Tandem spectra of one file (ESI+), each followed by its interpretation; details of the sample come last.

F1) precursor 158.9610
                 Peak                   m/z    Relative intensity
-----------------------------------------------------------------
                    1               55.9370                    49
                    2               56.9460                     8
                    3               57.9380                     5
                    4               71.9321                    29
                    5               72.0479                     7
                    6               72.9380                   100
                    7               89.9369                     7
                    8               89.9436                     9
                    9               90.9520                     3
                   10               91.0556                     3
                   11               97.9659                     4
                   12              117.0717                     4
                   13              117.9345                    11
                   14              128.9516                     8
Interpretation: Reads as inorganic or metal-containing ion. (p = 0.80). RT 20.0 min.

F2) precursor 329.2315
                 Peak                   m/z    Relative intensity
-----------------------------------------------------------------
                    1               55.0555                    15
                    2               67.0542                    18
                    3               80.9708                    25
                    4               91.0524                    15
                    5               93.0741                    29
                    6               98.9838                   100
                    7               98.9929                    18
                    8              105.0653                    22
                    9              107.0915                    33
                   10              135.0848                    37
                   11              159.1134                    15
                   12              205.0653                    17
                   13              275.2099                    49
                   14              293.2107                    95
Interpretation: Losses from the precursor: 2 H2O to 293.2107. Low-mass fragments fit 105.0653 C3H9N2O2+, 67.0542 C5H7+, 55.0555 C4H7+. No formula scored well. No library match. RT 20.1 min.

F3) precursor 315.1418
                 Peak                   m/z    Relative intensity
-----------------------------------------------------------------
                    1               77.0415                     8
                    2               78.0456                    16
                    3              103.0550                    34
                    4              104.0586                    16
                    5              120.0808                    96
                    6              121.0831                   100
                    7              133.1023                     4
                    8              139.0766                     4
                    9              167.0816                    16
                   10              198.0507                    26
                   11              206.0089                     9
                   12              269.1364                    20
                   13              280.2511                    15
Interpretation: Losses from the precursor: CH2O2 to 269.1364. The ion is C18H20NO4+. The selected precursor is its M+1 isotope peak. RT 20.0 min.

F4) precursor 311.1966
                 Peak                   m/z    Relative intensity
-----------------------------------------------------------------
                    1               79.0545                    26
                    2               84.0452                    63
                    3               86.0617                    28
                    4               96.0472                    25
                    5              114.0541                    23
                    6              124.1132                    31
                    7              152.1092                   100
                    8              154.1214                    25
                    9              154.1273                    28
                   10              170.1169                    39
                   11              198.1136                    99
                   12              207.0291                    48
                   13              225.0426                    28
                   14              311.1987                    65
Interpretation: Low-mass fragments fit 124.1132 C8H14N+, 84.0452 C4H6NO+, 79.0545 C6H7+. No formula scored well. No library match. RT 20.1 min.

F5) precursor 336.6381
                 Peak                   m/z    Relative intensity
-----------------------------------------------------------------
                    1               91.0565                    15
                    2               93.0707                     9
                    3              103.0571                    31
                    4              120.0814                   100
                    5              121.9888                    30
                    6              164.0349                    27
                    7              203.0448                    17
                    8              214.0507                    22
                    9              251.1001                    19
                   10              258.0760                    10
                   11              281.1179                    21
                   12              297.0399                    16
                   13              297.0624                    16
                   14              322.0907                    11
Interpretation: Low-mass fragments fit 120.0814 C8H10N+, 93.0707 C7H9+. No formula scored well. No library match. RT 20.1 min.

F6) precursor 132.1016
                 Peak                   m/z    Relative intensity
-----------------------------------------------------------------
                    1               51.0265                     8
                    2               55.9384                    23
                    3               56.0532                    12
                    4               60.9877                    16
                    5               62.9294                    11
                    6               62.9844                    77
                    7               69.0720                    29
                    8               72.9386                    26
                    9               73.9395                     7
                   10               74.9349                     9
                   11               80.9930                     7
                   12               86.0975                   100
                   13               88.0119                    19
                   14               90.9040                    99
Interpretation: Losses from the precursor: CH2O2 to 86.0975. [M+H]+ of C6H13NO2; a weak lead is Isoleucine, CCC(C)C(N)C(=O)O or something close to it. Some main peaks are unassigned, so the spectrum may be mixed. RT 20.1 min.

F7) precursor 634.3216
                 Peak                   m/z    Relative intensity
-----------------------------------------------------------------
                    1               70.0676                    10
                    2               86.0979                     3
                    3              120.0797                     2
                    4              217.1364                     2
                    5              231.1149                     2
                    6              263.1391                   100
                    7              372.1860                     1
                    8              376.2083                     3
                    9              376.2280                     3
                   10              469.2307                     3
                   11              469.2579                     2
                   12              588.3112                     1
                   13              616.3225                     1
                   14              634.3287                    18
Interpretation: Ion formula probably C34H44N5O7+. (p = 0.62). RT 20.1 min.

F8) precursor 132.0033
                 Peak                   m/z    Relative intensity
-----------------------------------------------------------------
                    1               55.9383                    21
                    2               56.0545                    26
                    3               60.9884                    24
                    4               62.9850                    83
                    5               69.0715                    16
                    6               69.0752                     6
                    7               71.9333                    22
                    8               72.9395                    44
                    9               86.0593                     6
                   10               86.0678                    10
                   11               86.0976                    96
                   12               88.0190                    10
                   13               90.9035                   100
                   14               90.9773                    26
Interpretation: Reads as inorganic or metal-containing ion. (p = 0.80). RT 20.0 min.

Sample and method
Source given for the study: vinegar
Instrument: Agilent 5977B,  TripleTOF5600
Sample: material: commercial vinegar
Dataset: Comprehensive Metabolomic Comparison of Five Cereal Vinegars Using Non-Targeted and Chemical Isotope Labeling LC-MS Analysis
